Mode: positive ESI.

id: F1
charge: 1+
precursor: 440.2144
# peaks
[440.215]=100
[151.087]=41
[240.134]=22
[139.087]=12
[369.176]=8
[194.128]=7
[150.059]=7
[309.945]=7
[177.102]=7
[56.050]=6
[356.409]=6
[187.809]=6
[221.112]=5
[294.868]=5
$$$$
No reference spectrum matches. No formula scored well. By mass alone: 151.087 C8H11N2O+, 139.087 C7H11N2O+, 56.050 C3H6N+. Elutes at 5.4 min.

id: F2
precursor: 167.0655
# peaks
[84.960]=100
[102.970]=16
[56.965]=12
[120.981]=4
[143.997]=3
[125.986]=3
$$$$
Likely inorganic or metal-containing ion. Elutes at 5.6 min.

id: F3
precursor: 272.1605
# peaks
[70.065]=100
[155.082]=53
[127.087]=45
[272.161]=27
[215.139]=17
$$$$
[M+H]+ of C12H21N3O4; a weak lead is Gly-Pro-Val, CC(C)C(NC(=O)C1CCCN1C(=O)CN)C(=O)O or something close to it. Likely class: Polypeptides. Elutes at 4.8 min.
Peaks:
70.065 C4H8N+
127.087 C6H11N2O+
155.082 C7H11N2O2+
215.139 C10H19N2O3+
272.161 precursor
Chance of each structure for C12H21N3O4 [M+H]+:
Gly-Pro-Val, CC(C)C(NC(=O)C1CCCN1C(=O)CN)C(=O)O 0.68
other 0.32

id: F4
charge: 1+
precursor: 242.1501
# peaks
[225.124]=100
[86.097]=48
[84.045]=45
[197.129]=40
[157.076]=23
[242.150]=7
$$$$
[M+H]+ of C11H19N3O3; a weak lead is CC(C)CC1NC(=O)C(CCC(N)=O)NC1=O or something close to it. Likely class: Carboxylic acids and derivatives. Elutes at 6.0 min.
Peaks:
84.045 C4H6NO+
86.097 C5H12N+
157.076 C10H9N2+
197.129 C10H17N2O2+
225.124 C11H17N2O3+
242.150 precursor
Chance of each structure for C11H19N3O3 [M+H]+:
CC(C)CC1NC(=O)C(CCC(N)=O)NC1=O 0.62
3-(5-butan-2-yl-3,6-dioxopiperazin-2-yl)propanamide, CCC(C)C1NC(=O)C(CCC(N)=O)NC1=O (in silico) 0.03
other 0.35

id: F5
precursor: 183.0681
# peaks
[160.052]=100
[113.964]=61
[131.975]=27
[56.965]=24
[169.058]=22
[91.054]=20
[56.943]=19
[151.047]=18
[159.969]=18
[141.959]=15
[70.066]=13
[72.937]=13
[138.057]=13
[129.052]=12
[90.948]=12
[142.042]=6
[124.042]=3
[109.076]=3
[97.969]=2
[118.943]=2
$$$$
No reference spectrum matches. No formula scored well. By mass alone: 91.054 C7H7+, 70.066 C4H8N+. Possible markers: 91.054 (benzyl or tropylium). Elutes at 12.6 min.

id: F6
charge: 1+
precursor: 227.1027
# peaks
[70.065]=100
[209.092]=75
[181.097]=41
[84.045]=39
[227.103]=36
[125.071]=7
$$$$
[M+H]+ of C10H14N2O4; a weak lead is Cyclo(Pro-Glu), O=C(O)CCC1NC(=O)C2CCCN2C1=O or something close to it. Elutes at 4.9 min.
Peaks:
70.065 C4H8N+
84.045 C4H6NO+
125.071 C6H9N2O+
181.097 C9H13N2O2+
209.092 C10H13N2O3+
227.103 precursor
Chance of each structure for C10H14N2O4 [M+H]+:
Cyclo(Pro-Glu), O=C(O)CCC1NC(=O)C2CCCN2C1=O 0.63
CC(C(=O)O)N1CC(=O)N2CCCC2C1=O 0.04
other 0.33

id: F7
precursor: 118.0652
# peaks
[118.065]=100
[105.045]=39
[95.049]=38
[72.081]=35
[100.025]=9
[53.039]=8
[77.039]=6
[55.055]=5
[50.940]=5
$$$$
The ion is C8H8N+. Some main peaks are unassigned, so the spectrum may be mixed. Elutes at 4.8 min.

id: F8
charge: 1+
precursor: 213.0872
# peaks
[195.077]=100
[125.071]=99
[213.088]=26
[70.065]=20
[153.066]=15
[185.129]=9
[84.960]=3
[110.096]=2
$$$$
[M+H]+ of C9H12N2O4; a weak lead is O=C(O)CC1NC(=O)C2CCCN2C1=O or something close to it. Likely class: Carboxylic acids and derivatives. Elutes at 4.5 min.
Peaks:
70.065 C4H8N+
125.071 C6H9N2O+
153.066 C7H9N2O2+
195.077 C9H11N2O3+
213.088 precursor
Chance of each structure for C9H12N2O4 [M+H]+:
O=C(O)CC1NC(=O)C2CCCN2C1=O 0.57
other 0.43

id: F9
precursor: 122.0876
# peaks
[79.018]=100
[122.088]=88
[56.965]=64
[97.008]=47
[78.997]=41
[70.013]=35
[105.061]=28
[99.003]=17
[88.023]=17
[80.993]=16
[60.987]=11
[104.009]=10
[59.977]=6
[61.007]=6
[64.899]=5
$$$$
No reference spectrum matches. No formula scored well. Precursor loses NH3 to 105.061. Elutes at 4.9 min.

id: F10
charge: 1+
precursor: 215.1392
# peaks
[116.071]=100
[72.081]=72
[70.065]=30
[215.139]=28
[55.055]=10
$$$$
[M+H]+ of C10H18N2O3; probably Valylproline, CC(C)C(N)C(=O)N1CCCC1C(=O)O or a near isomer. Elutes at 4.6 min.
Peaks:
55.055 C4H7+
70.065 C4H8N+
72.081 C4H10N+
116.071 C5H10NO2+
215.139 precursor
Chance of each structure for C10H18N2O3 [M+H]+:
Valylproline, CC(C)C(N)C(=O)N1CCCC1C(=O)O 0.77
other 0.23

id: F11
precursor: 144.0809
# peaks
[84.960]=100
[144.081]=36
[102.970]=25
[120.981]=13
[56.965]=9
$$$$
Tentative composition C10H10N+. Some main peaks are unassigned, so the spectrum may be mixed. Elutes at 7.9 min.

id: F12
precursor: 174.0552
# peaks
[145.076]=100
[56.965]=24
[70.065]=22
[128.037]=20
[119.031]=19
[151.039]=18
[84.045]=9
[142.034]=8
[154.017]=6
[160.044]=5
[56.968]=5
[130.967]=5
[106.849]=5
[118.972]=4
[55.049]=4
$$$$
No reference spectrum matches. No formula scored well. Elutes at 5.1 min.

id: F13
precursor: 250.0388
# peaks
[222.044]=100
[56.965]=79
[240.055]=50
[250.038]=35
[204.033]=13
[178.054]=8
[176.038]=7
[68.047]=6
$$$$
Reads as calcium adduct ion (CaC10H12NO4+). Elutes at 4.8 min.

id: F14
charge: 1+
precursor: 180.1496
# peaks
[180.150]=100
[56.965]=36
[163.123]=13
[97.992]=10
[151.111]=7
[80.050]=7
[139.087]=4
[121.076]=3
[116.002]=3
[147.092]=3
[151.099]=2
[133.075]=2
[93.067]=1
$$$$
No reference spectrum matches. No formula scored well. Precursor loses NH3 to 163.123. By mass alone: 163.123 C10H15N2+, 121.076 C7H9N2+, 80.050 C5H6N+. Elutes at 13.2 min.

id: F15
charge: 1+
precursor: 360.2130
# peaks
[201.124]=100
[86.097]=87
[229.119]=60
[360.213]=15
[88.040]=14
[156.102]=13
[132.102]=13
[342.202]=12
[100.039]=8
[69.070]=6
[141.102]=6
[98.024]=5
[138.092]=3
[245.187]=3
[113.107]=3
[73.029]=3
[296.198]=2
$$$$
[M+H]+ of C16H29N3O6; a weak lead is Asp-Leu-Ile, CCC(C)C(NC(=O)C(CC(C)C)NC(=O)C(N)CC(=O)O)C(=O)O or something close to it. Likely class: Polypeptides. Elutes at 14.1 min.
Peaks:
69.070 C5H9+
86.097 C5H12N+
88.040 C3H6NO2+
98.024 C4H4NO2+
100.039 C4H6NO2+
132.102 C6H14NO2+
141.102 C7H13N2O+
156.102 C8H14NO2+
201.124 C9H17N2O3+
229.119 C10H17N2O4+
360.213 precursor
Chance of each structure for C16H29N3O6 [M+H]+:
Asp-Ile-Ile, CCC(C)C(NC(=O)C(NC(=O)C(N)CC(=O)O)C(C)CC)C(=O)O 0.11
Asp-Leu-Ile, CCC(C)C(NC(=O)C(CC(C)C)NC(=O)C(N)CC(=O)O)C(=O)O 0.08
Asp-Leu-Leu, CC(C)CC(NC(=O)C(CC(C)C)NC(=O)C(N)CC(=O)O)C(=O)O 0.07
Asp-Ile-Leu, CCC(C)C(NC(=O)C(N)CC(=O)O)C(=O)NC(CC(C)C)C(=O)O 0.07
other 0.67

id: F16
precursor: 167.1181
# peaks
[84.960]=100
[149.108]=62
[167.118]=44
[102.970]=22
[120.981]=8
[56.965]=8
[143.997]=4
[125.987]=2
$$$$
Tentative composition C9H15N2O+. The call may need more than this one scan. Some main peaks are unassigned, so the spectrum may be mixed. Elutes at 4.6 min.

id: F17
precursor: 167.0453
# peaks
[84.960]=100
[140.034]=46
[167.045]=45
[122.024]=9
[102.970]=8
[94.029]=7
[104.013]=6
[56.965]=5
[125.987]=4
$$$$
Ion C7H7N2O3+, likely [M+H]+ of C7H6N2O3; structure open. Some main peaks are unassigned, so the spectrum may be mixed. Elutes at 5.4 min.

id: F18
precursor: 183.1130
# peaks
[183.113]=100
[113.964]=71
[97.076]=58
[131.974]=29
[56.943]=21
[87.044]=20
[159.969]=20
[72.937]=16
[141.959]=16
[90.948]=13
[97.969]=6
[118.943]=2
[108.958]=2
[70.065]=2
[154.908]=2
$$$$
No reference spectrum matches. No formula scored well. By mass alone: 97.076 C5H9N2+, 87.044 C4H7O2+. Elutes at 4.7 min.

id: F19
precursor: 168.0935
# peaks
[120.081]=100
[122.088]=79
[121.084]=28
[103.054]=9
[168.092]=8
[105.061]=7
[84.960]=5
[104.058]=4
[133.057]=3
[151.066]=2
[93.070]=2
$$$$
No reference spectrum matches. No formula scored well. Precursor loses CH2O2 to 122.088. By mass alone: 103.054 C8H7+. Elutes at 4.8 min.

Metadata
Sample origin: Camellia sinensis
Instrument: Thermo Q-Exactive Focus
This injection: material: dark tea leaves
Study: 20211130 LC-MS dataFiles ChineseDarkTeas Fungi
